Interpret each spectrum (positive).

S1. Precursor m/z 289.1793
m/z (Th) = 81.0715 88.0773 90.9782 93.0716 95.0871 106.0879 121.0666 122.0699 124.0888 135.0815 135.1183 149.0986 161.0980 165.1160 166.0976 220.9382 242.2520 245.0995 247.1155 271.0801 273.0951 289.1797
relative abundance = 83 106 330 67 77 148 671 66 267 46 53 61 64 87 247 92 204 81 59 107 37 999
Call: Small ions: 135.1183 C10H15+, 135.0815 C9H11O+. Eluted at 269 s.

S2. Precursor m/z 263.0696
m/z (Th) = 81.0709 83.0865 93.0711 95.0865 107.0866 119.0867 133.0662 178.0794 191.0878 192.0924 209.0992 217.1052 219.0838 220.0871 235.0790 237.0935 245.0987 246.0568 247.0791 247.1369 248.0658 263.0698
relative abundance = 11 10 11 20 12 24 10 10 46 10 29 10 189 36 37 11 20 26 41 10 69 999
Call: Small ions: 119.0867 C9H11+, 107.0866 C8H11+, 95.0865 C7H11+, 93.0711 C7H9+, 83.0865 C6H11+, 81.0709 C6H9+. Eluted at 270 s.

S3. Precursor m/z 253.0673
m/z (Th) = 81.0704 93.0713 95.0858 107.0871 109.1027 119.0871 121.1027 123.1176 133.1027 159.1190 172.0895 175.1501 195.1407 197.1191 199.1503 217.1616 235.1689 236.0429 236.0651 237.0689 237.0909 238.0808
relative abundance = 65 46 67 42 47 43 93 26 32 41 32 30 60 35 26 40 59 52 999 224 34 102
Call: Small ions: 95.0858 C7H11+, 81.0704 C6H9+. Formula candidates: C16H13OS+ (score 0.08, explains 38%). Eluted at 271 s.

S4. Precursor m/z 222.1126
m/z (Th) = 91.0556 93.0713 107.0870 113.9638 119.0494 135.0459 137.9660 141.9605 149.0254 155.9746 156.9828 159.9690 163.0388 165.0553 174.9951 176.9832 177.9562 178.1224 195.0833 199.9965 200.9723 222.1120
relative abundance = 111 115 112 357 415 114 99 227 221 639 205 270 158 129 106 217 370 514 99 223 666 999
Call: The ion is C12H16NO3+. Much of the strong signal is not assigned to this ion. Eluted at 271 s.

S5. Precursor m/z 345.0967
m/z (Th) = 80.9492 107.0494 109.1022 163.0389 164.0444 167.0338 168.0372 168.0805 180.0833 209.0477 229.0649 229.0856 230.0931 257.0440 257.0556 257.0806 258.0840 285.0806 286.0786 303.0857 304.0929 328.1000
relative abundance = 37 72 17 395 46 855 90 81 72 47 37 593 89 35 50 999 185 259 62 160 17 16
label = - [C7H7O+] - [C9H7O3+] - [C8H7O4+] - - - - - [C14H13O3+] - - - [C15H13O4+ (C3H4O3 lost)] - - - [C16H15O6+ (C2H2O lost)] - -
Call: [M+H]+ of C18H16O7; best candidate, uncertain: COc1cc(O)c2c(c1)OC(c1ccc(O)cc1)C(OC(C)=O)C2=O. Class: Flavonoids. Estimated probability 0.53. Eluted at 272 s.
Candidates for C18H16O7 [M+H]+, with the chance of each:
  53% COc1cc(O)c2c(c1)OC(c1ccc(O)cc1)C(OC(C)=O)C2=O
  47% none of these

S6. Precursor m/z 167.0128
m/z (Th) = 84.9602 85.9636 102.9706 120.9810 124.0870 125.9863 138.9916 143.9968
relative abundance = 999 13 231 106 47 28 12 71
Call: Reads as calcium adduct ion (CaC5H7N2O2+). Estimated probability 0.89. Eluted at 273 s.

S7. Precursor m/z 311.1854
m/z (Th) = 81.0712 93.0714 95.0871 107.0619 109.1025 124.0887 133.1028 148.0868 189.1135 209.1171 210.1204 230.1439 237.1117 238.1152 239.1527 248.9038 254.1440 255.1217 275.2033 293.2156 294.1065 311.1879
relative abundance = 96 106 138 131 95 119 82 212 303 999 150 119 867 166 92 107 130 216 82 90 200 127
label = [C6H9+] - - - [C8H13+] - - - [C9H17O4+] [C12H17O3+] - - [C13H17O4+ (C4H10O lost)] - - - - [C13H19O5+ (C4H8 lost)] - - - [C17H27O5+ precursor]
Call: Ion formula probably C17H27O5+. Estimated probability 0.58. Eluted at 274 s.

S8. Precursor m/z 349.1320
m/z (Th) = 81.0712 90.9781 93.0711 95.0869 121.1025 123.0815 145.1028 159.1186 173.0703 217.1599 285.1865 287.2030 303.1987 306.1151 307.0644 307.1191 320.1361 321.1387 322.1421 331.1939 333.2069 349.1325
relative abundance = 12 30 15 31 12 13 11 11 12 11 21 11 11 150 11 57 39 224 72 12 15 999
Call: Losses from the precursor: CO to 321.1387. Small ions: 123.0815 C8H11O+, 121.1025 C9H13+, 95.0869 C7H11+, 93.0711 C7H9+, 81.0712 C6H9+. Eluted at 276 s.

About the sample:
Study organism: Homo sapiens
Acquired on: Q Exactive
Preparation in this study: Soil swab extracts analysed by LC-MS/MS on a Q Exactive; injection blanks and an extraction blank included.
Health: pre rupture
Time: 4 days since placement
Treatment: corpse decomposition
Setting: pine forest
Material: soil beneath corpse left hip
Title: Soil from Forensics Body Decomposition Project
